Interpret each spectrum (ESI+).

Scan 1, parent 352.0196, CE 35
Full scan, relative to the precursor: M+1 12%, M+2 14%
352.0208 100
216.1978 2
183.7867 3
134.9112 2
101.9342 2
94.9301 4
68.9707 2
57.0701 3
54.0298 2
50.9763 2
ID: Reads as inorganic or metal-containing ion. Confidence 0.65. tR 2.9 min.

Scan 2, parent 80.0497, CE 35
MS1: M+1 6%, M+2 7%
80.0499 100 C5H6N+ (precursor)
63.9979 1
53.0389 8 C4H5+ (loss of HCN)
ID: Composition C5H6N+; not identified further. Confidence 0.99. tR 2.9 min.

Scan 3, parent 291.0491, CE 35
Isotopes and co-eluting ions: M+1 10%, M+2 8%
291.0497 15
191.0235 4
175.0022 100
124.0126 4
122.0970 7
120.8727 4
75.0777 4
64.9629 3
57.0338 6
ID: Candidate ion formulas, none certain: C8H12N4O6P+ 0.61. If right, neutral C8H11N4O6P, [M+H]+. tR 2.9 min.

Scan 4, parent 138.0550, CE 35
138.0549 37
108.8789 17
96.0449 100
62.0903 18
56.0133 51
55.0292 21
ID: Candidate ion formulas, none certain: C7H8NO2+ 0.67. Under C7H8NO2+: peaks explained: 96.0449 C5H6NO+, 56.0133 C2H2NO+. Mass differences fit C2H2O to 96.0449. The spectrum may be mixed. tR 2.9 min.

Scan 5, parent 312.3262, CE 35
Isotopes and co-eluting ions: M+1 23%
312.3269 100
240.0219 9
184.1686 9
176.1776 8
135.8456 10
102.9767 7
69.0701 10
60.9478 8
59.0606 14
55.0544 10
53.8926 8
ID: Composition C20H42NO+; not identified further. A better scan would help confirm this. tR 2.9 min.

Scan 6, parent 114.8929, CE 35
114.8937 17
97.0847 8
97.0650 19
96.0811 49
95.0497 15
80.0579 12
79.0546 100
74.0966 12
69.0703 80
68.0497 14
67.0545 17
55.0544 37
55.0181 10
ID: No confident match or formula. The spectrum may be mixed. tR 2.9 min.

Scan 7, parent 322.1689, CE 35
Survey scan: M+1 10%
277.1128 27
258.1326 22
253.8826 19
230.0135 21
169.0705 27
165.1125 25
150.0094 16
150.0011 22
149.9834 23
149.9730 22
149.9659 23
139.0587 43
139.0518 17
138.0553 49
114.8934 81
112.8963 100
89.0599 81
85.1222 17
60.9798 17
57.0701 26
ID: Composition C13H25N2O7+; not identified further. The selected precursor is its M+1 isotope peak. tR 2.9 min.

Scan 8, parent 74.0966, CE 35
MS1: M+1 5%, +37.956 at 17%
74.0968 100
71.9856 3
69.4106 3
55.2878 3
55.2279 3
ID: Composition C4H12N+; not identified further. A better scan would help confirm this. tR 2.9 min.

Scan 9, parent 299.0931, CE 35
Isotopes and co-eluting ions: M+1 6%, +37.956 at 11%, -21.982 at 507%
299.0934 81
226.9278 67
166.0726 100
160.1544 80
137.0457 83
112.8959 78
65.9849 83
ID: Tentative composition C11H17NNaO7+. The selected precursor is its M+1 isotope peak. tR 3.0 min.

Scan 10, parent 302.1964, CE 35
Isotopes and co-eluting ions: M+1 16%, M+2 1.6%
302.1974 55 C15H28NO5+ (precursor)
128.1075 4
123.1174 24 C9H15+ (loss of C6H13NO5)
102.0920 100 C5H12NO+
84.0812 10 C5H10N+
81.0703 16 C6H9+
62.0604 6 C2H8NO+
ID: Tentatively CC1(C)CC(OC(=O)CCC(=O)O)CC(C)(C)N1CCO (C15H27NO5, [M+H]+). Confidence 0.64. tR 3.0 min.
Candidates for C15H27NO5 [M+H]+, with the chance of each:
  64% CC1(C)CC(OC(=O)CCC(=O)O)CC(C)(C)N1CCO
  5% CC1(C)CC(O)CC(C)(C)N1CCOC(=O)CCC(=O)O
  4% CCON1C(C)(C)CC(OC(=O)CCC(=O)O)CC1(C)C
  3% CC(O)N1C(C)(C)CC(OC(=O)CCC(=O)O)CC1(C)C
  24% not listed

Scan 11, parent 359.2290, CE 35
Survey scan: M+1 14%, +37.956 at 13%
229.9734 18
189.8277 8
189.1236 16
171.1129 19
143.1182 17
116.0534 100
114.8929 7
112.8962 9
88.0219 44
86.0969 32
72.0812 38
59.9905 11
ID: Ion C16H31N4O5+, likely [M+H]+ of C16H30N4O5; structure open. Much of the strong signal is not assigned to this ion. tR 3.0 min.

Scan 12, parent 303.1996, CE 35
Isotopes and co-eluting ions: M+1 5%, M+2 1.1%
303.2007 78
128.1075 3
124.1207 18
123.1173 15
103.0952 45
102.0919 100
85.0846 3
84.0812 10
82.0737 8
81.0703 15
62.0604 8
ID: Tentatively CC1(C)CC(OC(=O)CCC(=O)O)CC(C)(C)N1CCO (C15H27NO5, [M+H]+). The selected precursor is its M+1 isotope peak. Confidence 0.60. tR 3.0 min.

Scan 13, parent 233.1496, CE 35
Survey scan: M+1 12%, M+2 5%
233.1504 6 C10H21N2O4+ (precursor)
215.1394 4
187.1446 9 C9H19N2O2+ (loss of CH2O2)
132.1024 16 C6H14NO2+ (loss of C4H7NO2)
86.0968 41 C5H12N+ (loss of C5H9NO4)
74.0604 100 C3H8NO+ (loss of C7H13NO3)
59.0495 6 C3H7O+ (loss of C7H14N2O3)
58.0654 4 C3H8N+ (loss of C7H13NO4)
57.0338 15 C3H5O+ (loss of C7H16N2O3)
56.0498 16 C3H6N+ (loss of C7H15NO4)
ID: Ion C10H21N2O4+, likely [M+H]+ of C10H20N2O4; structure open. Likely class: Carboxylic acids and derivatives. Confidence 0.99. tR 3.0 min.
Candidates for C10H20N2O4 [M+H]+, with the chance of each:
  30% Threonylleucine, CC(C)CC(NC(=O)C(N)C(C)O)C(=O)O
  10% Thr-Ile, CCC(C)C(NC(=O)C(N)C(C)O)C(=O)O
  60% not listed

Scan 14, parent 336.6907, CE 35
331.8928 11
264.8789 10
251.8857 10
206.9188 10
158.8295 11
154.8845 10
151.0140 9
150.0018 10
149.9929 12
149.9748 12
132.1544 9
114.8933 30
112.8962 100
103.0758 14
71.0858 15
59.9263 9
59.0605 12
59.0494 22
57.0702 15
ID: Reads as inorganic or metal-containing ion. Confidence 0.80. The spectrum may be mixed. tR 3.0 min.

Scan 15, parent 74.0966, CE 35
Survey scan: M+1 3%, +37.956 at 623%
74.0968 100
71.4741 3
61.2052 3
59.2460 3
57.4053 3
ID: Tentative composition C4H12N+. A better scan would help confirm this. tR 3.0 min.

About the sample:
Organism: Vibrio cholerae
Mass spectrometer: Thermo Fusion Orbitrap
Sample metadata: strain: N16961 background; method: hilic pos; material: bacterial cells
Data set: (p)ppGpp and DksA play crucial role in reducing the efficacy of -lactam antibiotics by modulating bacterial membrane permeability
